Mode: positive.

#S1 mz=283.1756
114.9619 [100.0], 89.0604 [97.7] = C4H9O2+, 133.0866 [51.1] = C6H13O3+
171.0244 [25.1], 239.1494 [23.9] = C10H23O6+ (C2H4O lost), 147.0445 [17.9]
243.0840 [17.3], 57.0707 [10.1] = C4H9+, 283.1758 [9.0] = precursor
226.0816 [8.5], 95.0861 [8.3] = C7H11+, 121.1018 [7.9] = C9H13+
93.0705 [7.5] = C7H9+, 81.0706 [6.6] = C6H9+, 107.0708 [6.4] = C4H11O3+
177.1125 [5.9] = C8H17O4+, 265.1793 [5.3], 67.0549 [5.2] = C5H7+
Interpretation: Composition C12H27O7+; not identified further. It comes off at 19.6 min.

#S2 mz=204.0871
149.0238 [100.0], 187.0871 [62.5], 85.0292 [56.1] = C4H5O2+
97.0291 [41.1] = C5H5O2+, 81.0343 [40.4] = C5H5O+, 126.0556 [37.8] = C6H8NO2+ (C2H6O3 lost)
162.0771 [33.4] = C6H12NO4+ (C2H2O lost), 204.0843 [30.9], 144.0657 [30.5] = C6H10NO3+ (C2H4O2 lost)
69.0343 [22.7] = C4H5O+, 127.0396 [22.5] = C6H7O3+ (C2H7NO2 lost), 109.0290 [20.1] = C6H5O2+ (C2H9NO3 lost)
98.0607 [17.5] = C5H8NO+, 57.0707 [17.2] = C4H9+, 84.0451 [16.5] = C4H6NO+
159.0927 [15.7], 99.0446 [13.3] = C5H7O2+, 116.0712 [11.6] = C5H10NO2+ (C3H4O3 lost)
Interpretation: Composition C8H14NO5+; not identified further. It comes off at 19.7 min.

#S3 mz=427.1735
427.1740 [100.0] = precursor, 216.0764 [31.4] = C11H13NaO3+•, 217.0813 [6.3]
96.9223 [2.0], 157.0650 [1.8] = C11H9O+, 115.1054 [1.7]
90.0555 [1.6], 236.0625 [1.5], 187.7710 [1.5]
126.1437 [1.4], 183.1317 [1.4], 158.1700 [1.4]
180.0063 [1.4], 71.0253 [1.4], 135.1778 [1.4]
Interpretation: Ion formula probably C22H28NaO7+. This scan alone may not settle the call. It comes off at 19.7 min.
Ranked candidates for C22H28O7 [M+Na]+: C=CCc1cc(OC)c(OC(C)C(O)c2cc(OC)c(O)c(OC)c2)c(OC)c1, p=19%; C=CCc1cc(OC)c(OC(C)C(O)c2cc(O)c(OC)c(OC)c2)c(OC)c1, p=13%; CC=Cc1cc(OC)c(OC(C)C(O)c2cc(O)c(OC)c(OC)c2)c(OC)c1, p=3%; none of these, p=65%

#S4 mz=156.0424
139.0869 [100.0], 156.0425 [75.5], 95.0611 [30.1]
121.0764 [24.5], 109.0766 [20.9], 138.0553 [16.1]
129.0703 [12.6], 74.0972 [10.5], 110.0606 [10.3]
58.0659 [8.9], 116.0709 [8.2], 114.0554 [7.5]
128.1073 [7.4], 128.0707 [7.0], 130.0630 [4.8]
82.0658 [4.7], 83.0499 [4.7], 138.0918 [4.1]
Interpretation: Ion formula probably C3H11NO4P+. This spectrum alone may not be enough to confirm it. Much of the strong signal is not assigned to this ion. It comes off at 19.7 min.

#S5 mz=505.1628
263.0685 [100.0] = C15H12NaO3+, 264.0746 [33.6], 505.1624 [15.6] = precursor
459.1631 [6.5], 391.1780 [3.2]
Interpretation: Ion formula probably C30H26NaO6+. It comes off at 19.7 min.

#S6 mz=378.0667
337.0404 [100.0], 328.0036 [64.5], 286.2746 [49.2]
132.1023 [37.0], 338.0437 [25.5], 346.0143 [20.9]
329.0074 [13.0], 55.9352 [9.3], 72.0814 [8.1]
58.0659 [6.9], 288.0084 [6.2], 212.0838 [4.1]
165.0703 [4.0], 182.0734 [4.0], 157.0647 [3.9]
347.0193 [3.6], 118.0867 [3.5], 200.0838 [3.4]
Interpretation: Low-mass fragments fit 132.1023 C6H14NO2+, 72.0814 C4H10N+, 58.0659 C3H8N+. Formula: undetermined. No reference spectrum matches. It comes off at 19.7 min.

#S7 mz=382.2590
90.0557 [100.0] = C3H8NO2+, 382.2599 [62.1] = precursor, 364.2484 [44.4]
109.0654 [27.3] = C7H9O+, 275.2022 [25.0] = C18H27O2+, 81.0705 [19.1] = C6H9+
105.0703 [16.3] = C8H9+, 93.0705 [15.2] = C7H9+, 365.2532 [14.1]
123.0808 [13.1] = C8H11O+, 79.0550 [12.8] = C6H7+, 67.0549 [12.4] = C5H7+
95.0859 [11.6] = C7H11+, 133.1017 [7.2] = C10H13+, 97.0653 [6.5] = C6H9O+
107.0862 [6.3] = C8H11+, 87.0449 [6.0] = C4H7O2+, 119.0860 [5.9] = C9H11+
Interpretation: Ion C21H36NO5+, likely [M+H]+ of C21H35NO5; structure open. It comes off at 19.7 min.

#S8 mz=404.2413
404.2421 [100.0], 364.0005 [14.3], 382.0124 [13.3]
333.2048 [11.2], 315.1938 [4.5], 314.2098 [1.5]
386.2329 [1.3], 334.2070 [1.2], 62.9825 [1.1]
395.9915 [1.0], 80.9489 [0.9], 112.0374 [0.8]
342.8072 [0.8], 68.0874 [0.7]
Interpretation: Composition C21H35NNaO5+; not identified further. This scan alone may not settle the call. It comes off at 19.7 min.

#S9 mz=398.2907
102.0558 [100.0] = C4H8NO2+, 56.0504 [64.0] = C3H6N+, 362.2697 [46.9]
380.2814 [44.0] = C22H38NO4+ (H2O lost), 279.2328 [40.8] = C18H31O2+, 81.0705 [40.8] = C6H9+
95.0864 [35.5] = C7H11+, 67.0551 [31.0] = C5H7+, 109.1016 [19.5] = C8H13+
93.0706 [18.1] = C7H9+, 381.2835 [15.0], 121.1017 [14.6] = C9H13+
85.1017 [13.6] = C6H13+, 363.2710 [13.4], 261.2228 [12.8] = C18H29O+
147.1174 [8.2] = C11H15+, 69.0706 [8.1] = C5H9+, 105.0707 [7.9] = C8H9+
Interpretation: Ion C22H40NO5+, likely [M+H]+ of C22H39NO5; structure open. Class: Carboxylic acids and derivatives. It comes off at 19.7 min.

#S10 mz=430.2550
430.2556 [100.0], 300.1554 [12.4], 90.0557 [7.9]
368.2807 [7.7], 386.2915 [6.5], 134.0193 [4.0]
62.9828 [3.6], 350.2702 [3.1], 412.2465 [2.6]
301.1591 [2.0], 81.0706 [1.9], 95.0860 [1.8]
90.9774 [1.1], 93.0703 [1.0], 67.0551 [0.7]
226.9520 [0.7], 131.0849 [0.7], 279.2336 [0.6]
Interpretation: Precursor loses H2O to 412.2465. Low-mass fragments fit 95.0860 C7H11+, 93.0703 C7H9+, 90.0557 C3H8NO2+, 81.0706 C6H9+. Formula: undetermined. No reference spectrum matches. It comes off at 19.7 min.

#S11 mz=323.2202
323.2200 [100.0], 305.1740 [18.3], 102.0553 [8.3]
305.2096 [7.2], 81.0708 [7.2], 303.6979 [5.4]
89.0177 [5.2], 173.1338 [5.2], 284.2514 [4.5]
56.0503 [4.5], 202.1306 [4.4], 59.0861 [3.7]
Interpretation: Precursor loses H2O to 305.2096. Low-mass fragments fit 102.0553 C4H8NO2+, 59.0861 C4H11+. Formula: undetermined. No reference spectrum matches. It comes off at 19.7 min.

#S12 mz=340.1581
174.1283 [100.0] = C12H16N+, 340.1586 [73.0] = precursor, 140.0266 [37.8] = C7H7ClN+
146.0972 [18.9] = C10H12N+, 145.0889 [13.3] = C10H11N+•, 175.1320 [11.5]
322.2500 [5.7], 173.1202 [5.2]
Interpretation: Ion C20H23ClN3+, likely [M]+ of C20H23ClN3; structure open. It comes off at 19.8 min.
Ranked candidates for C20H23ClN3 [M]+: CC[N+]1=C(C=NN(C)c2ccc(Cl)cc2)C(C)(C)c2ccccc21, p=32%; none of these, p=68%

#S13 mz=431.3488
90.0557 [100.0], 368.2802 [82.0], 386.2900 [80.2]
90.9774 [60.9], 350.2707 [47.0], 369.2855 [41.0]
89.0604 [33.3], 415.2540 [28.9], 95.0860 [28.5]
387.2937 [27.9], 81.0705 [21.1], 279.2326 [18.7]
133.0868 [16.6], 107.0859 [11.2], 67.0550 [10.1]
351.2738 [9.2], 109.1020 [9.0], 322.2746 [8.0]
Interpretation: Low-mass fragments fit 133.0868 C6H13O3+, 109.1020 C8H13+, 107.0859 C8H11+, 95.0860 C7H11+, 90.0557 C3H8NO2+, 89.0604 C4H9O2+, 81.0705 C6H9+, 67.0550 C5H7+. Often a marker: 133.0868 (polyethylene glycol unit), 89.0604 (polyethylene glycol unit); isomers are possible. Formula: undetermined. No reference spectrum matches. It comes off at 19.8 min.

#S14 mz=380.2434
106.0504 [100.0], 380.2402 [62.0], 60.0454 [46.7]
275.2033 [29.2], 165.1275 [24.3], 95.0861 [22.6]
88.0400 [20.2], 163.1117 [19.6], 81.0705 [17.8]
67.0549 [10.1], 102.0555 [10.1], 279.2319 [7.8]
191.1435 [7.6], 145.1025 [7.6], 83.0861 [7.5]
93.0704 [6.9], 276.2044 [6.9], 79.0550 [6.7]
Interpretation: Low-mass fragments fit 106.0504 C3H8NO3+, 102.0555 C4H8NO2+, 95.0861 C7H11+, 93.0704 C7H9+, 88.0400 C3H6NO2+, 83.0861 C6H11+, 81.0705 C6H9+, 79.0550 C6H7+, 67.0549 C5H7+. Formula: undetermined. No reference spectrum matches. It comes off at 19.8 min.

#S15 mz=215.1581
74.0973 [100.0] = C4H12N+ (piece *N(CC)CC), 116.0535 [28.3] = C5H10NS+ (piece *C(=S)N(CC)CC), 137.0713 [19.1]
83.0863 [17.9] = C6H11+ (piece *C1CCCCC1), 215.1589 [17.4] = precursor, 88.0222 [11.2] = C3H6NS+
179.0816 [11.1], 81.0344 [10.0], 80.0505 [7.3] = C5H6N+
98.9850 [6.8], 197.0925 [6.6], 125.0714 [6.2]
109.0766 [6.1] = C6H9N2+, 72.0815 [5.8] = C4H10N+ (piece *N(CC)CC), 75.1006 [5.8]
186.0789 [5.7], 187.0861 [5.7], 197.1291 [4.7]
Interpretation: Likely 3-cyclohexyl-1,1-diethylthiourea, CCN(CC)C(=S)NC1CCCCC1 (C11H22N2S, [M+H]+). It comes off at 19.8 min.
Ranked candidates for C11H22N2S [M+H]+: 3-cyclohexyl-1,1-diethylthiourea, CCN(CC)C(=S)NC1CCCCC1, p=71%; none of these, p=29%

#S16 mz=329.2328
98.9850 [100.0], 295.2270 [78.2], 125.0967 [74.4] = C8H13O+
293.2119 [63.9] = C18H29O3+ (2 H2O lost), 311.2221 [57.1], 81.0706 [46.1] = C6H9+
275.2018 [44.5] = C18H27O2+ (3 H2O lost), 90.9775 [42.8], 95.0864 [34.0] = C7H11+
99.0811 [31.9] = C6H11O+, 67.0551 [30.2] = C5H7+, 90.0557 [25.7]
109.1016 [24.0] = C8H13+, 93.0703 [22.8] = C7H9+, 121.1013 [21.1] = C9H13+
294.2151 [19.5], 83.0498 [19.3] = C5H7O+, 220.9353 [18.8]
Interpretation: Composition C18H33O5+; not identified further. It comes off at 19.8 min.

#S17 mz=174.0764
126.0555 [100.0] = C6H8NO2+ (CH4O2 lost), 174.0781 [94.8] = precursor, 98.9849 [88.9]
108.0448 [73.3] = C6H6NO+ (CH6O3 lost), 80.0502 [64.4] = C5H6N+ (C2H6O4 lost), 132.0814 [50.9]
68.0503 [42.5] = C4H6N+, 128.0714 [38.2] = C6H10NO2+ (CH2O2 lost), 88.0223 [36.6]
130.0329 [35.6], 147.0928 [33.0], 119.0859 [32.0]
147.0560 [18.4], 128.1078 [18.4], 156.0662 [17.5] = C7H10NO3+ (H2O lost)
84.0816 [17.4] = C5H10N+ (C2H2O4 lost), 82.0659 [17.1] = C5H8N+ (C2H4O4 lost), 118.0657 [16.0]
Interpretation: Ion formula probably C7H12NO4+. It comes off at 19.8 min.

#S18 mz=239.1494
89.0604 [100.0] = C4H9O2+ (piece *CCOCCO), 133.0862 [38.7] = C6H13O3+ (piece *CCOCCOCCO), 155.0706 [15.0] = C8H11O3+ (C2H12O3 lost)
69.0706 [14.5] = C5H9+, 95.0861 [13.4] = C7H11+, 81.0340 [12.0] = C5H5O+
221.0940 [10.6], 98.0608 [9.8], 81.0705 [9.8] = C6H9+
109.1016 [9.5] = C8H13+, 79.0548 [5.6] = C6H7+, 107.0709 [4.9] = C4H11O3+ (piece *OCCOCCO)
109.0651 [4.8] = C7H9O+, 57.0706 [4.4] = C4H9+, 222.0763 [4.2]
203.0827 [4.1], 105.0703 [4.1] = C8H9+, 69.0342 [4.0] = C4H5O+
Interpretation: Likely pentaethylene glycol, OCCOCCOCCOCCOCCO (C10H22O6, [M+H]+). It comes off at 19.8 min.
Ranked candidates for C10H22O6 [M+H]+: pentaethylene glycol, OCCOCCOCCOCCOCCO, p=75%; none of these, p=25%

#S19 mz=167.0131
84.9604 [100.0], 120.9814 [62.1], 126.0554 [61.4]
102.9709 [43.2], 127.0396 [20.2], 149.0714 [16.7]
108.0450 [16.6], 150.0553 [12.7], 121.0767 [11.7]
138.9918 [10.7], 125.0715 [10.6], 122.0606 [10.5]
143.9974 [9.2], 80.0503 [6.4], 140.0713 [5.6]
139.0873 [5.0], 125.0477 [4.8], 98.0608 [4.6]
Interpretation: Probably not a sample metabolite as such: calcium adduct ion, CaC5H7N2O2+. It comes off at 19.9 min.

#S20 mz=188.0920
188.0931 [100.0] = precursor, 106.9050 [72.3], 81.0343 [63.2] = C5H5O+
161.0716 [47.3], 128.0708 [42.2] = C6H10NO2+ (C2H4O2 lost), 170.0816 [36.8] = C8H12NO3+ (H2O lost)
110.0605 [28.1] = C6H8NO+ (C2H6O3 lost), 88.0221 [24.5], 160.0764 [14.8]
147.9318 [12.7], 90.0179 [12.6], 142.0864 [12.5] = C7H12NO2+ (CH2O2 lost)
105.0703 [12.0], 100.0763 [11.8] = C5H10NO+ (C3H4O3 lost), 124.0761 [11.5] = C7H10NO+ (CH2O2 + H2O lost)
69.0342 [11.1] = C4H5O+, 82.0659 [10.9] = C5H8N+, 147.0554 [10.7]
Interpretation: Composition C8H14NO4+; not identified further. It comes off at 19.9 min.

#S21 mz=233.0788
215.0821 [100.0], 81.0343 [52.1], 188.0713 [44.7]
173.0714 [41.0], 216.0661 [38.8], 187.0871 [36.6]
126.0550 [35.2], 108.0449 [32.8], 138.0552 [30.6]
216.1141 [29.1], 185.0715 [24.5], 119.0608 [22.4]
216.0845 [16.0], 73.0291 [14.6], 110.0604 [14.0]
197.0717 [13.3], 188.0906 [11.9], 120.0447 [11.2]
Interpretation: Low-mass fragments fit 173.0714 C10H9N2O+, 110.0604 C6H8NO+, 108.0449 C6H6NO+, 81.0343 C5H5O+, 73.0291 C3H5O2+. Formula: undetermined. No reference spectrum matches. It comes off at 19.9 min.

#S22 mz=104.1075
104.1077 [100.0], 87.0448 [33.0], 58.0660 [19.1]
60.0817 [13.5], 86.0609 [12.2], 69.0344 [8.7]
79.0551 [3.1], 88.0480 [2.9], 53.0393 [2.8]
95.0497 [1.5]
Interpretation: Composition C5H14NO+; not identified further. It comes off at 19.9 min.

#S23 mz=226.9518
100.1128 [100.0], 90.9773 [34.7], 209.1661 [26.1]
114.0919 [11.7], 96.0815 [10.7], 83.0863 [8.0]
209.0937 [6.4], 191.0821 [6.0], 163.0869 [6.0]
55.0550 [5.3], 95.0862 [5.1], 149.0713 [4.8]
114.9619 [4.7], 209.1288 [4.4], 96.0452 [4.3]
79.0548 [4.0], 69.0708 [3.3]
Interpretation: Formula: undetermined. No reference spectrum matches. It comes off at 19.9 min.

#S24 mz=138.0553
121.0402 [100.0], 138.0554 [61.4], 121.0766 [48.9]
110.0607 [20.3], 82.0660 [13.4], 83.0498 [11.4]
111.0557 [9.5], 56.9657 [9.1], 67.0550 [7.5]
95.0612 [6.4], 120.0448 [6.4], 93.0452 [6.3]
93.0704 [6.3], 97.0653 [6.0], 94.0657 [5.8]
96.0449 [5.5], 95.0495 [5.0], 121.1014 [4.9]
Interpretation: Ion formula probably C7H8NO2+. Much of the strong signal is not assigned to this ion. It comes off at 20.0 min.

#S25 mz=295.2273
277.2170 [100.0] = C18H29O2+ (H2O lost), 295.2275 [70.5] = precursor, 85.0656 [66.5] = C5H9O+
137.0966 [65.2] = C9H13O+, 57.0708 [64.9] = C4H9+, 81.0707 [56.4] = C6H9+
95.0863 [55.3] = C7H11+, 67.0551 [55.0] = C5H7+, 93.0706 [49.0] = C7H9+
69.0708 [47.2] = C5H9+, 107.0862 [35.2] = C8H11+, 79.0551 [30.8] = C6H7+
121.1018 [30.5] = C9H13+, 278.2202 [28.1], 109.1019 [27.9] = C8H13+
91.0550 [25.6] = C7H7+, 177.1278 [24.5] = C12H17O+, 259.2067 [23.4] = C18H27O+ (2 H2O lost)
Interpretation: A weak lead: FA 18:3;O, C18H30O3, [M+H]+. It comes off at 20.0 min.

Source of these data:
Organism or sample type: Cyrtopodium glutiniferum
Mass spectrometer: Q Exactive Plus
Preparation in this study: Orchid extracts analysed on a Q Exactive Plus mass spectrometer.
Study: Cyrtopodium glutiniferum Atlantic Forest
